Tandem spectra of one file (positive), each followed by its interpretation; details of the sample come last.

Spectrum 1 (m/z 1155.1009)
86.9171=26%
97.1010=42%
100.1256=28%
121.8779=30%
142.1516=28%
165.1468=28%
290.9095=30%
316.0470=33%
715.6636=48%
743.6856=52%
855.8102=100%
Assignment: Best ion formula, uncertain: C75H144NO6+.

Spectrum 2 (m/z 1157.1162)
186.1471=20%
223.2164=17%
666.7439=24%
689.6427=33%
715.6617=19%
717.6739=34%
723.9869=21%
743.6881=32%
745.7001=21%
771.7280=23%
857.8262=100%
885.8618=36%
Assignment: Ion formula C75H146NO6+; adduct and structure open.

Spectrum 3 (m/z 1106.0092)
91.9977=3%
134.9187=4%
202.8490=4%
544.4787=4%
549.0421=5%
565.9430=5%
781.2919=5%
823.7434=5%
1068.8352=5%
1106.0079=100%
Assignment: Ion formula C71H134NaO6+; adduct and structure open. Another ion of the same compound would help confirm this.

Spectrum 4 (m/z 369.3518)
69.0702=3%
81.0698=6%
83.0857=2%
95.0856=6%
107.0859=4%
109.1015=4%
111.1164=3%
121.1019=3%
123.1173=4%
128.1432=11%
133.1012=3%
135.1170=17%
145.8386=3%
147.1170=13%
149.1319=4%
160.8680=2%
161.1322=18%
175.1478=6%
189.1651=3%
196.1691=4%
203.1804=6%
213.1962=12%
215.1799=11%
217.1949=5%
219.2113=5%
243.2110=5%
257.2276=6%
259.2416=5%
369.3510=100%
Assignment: Tentatively Cholesterol, CC(C)CCCC(C)C1CCC2C3CC=C4CC(O)CCC4(C)C3CCC12C or a related isomer (C27H46O, [M+H-H2O]+). Confidence 0.63.
Chance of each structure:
Cholesterol, CC(C)CCCC(C)C1CCC2C3CC=C4CC(O)CCC4(C)C3CCC12C as [M+H-H2O]+ (0.24)
5-beta-cholestan-3-beta,6-beta-diol, CC(C)CCCC(C)C1CCC2C3CC(O)C4CC(O)CCC4(C)C3CCC12C as [M+H-2H2O]+ (0.07)
5alpha-Hydroxycholesterol, CC(C)CCCC(C)C1CCC2C3CCC4(O)CC(O)CCC4(C)C3CCC12C as [M+H-2H2O]+ (0.05)
CCCCCCC(C)C1CCC2C3CC=C4CC(O)CCC4(C)C3CCC12C as [M+H-H2O]+ (0.04)
5beta-cholestane-3alpha,7alpha-diol, CC(C)CCCC(C)C1CCC2C3C(O)CC4CC(O)CCC4(C)C3CCC12C as [M+H-2H2O]+ (0.04)
none of these (0.56)
Fragment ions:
369.3510 precursor
259.2416 C19H31+
257.2276 C19H29+
243.2110 C18H27+
219.2113 C16H27+
217.1949 C16H25+
215.1799 C16H23+
203.1804 C15H23+
175.1478 C13H19+
161.1322 C12H17+
149.1319 C11H17+
147.1170 C11H15+
135.1170 C10H15+
133.1012 C10H13+
123.1173 C9H15+
121.1019 C9H13+
111.1164 C8H15+
109.1015 C8H13+
107.0859 C8H11+
95.0856 C7H11+
83.0857 C6H11+
81.0698 C6H9+
69.0702 C5H9+

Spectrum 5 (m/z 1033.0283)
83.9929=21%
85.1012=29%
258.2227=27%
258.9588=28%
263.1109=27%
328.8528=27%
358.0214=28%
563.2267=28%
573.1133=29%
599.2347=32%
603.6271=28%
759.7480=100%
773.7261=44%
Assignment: Best ion formula, uncertain: C67H134NO5+. Much of the strong signal is not assigned to this ion.

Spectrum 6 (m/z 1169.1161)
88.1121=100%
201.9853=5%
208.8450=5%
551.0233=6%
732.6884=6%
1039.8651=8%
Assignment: Best ion formula, uncertain: C76H146NO6+. Confidence 0.59.
Fragment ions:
732.6884 C47H90NO4+

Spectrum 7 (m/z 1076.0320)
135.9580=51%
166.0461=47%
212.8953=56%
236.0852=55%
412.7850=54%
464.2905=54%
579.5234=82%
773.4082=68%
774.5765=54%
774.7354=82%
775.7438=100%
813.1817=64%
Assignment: Likely formula C68H131NO6 ([M+NH4]+, ion C68H135N2O6+). Much of the strong signal is not assigned to this ion.

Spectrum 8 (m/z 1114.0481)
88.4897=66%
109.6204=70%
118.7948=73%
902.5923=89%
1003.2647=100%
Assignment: Ion formula C71H137N2O6+; adduct and structure open. Another ion of the same compound would help confirm this. Much of the strong signal is not assigned to this ion.

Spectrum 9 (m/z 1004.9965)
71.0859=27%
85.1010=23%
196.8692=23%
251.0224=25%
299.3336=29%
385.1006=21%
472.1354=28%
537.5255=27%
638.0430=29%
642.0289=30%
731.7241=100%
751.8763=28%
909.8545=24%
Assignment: Best ion formula, uncertain: C65H130NO5+.

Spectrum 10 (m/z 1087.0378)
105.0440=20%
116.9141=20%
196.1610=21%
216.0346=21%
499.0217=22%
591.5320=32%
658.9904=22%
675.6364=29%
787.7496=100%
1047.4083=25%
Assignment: Best ion formula, uncertain: C70H136NO6+.

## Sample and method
Sample origin: Homo sapiens
Instrument: Thermo Q Exactive Orbitrap
This injection: material: prostate cancer cells; strain: 22Rv1; genotype: THEM6 knockout 1 (CRISPR); extract: butanol-methanol 1:1; condition: 22rv1_T6_KO1; chromatography: Reversed phase; Acquity CSH C18 (100 x 2.1mm, 1.7um)
Title: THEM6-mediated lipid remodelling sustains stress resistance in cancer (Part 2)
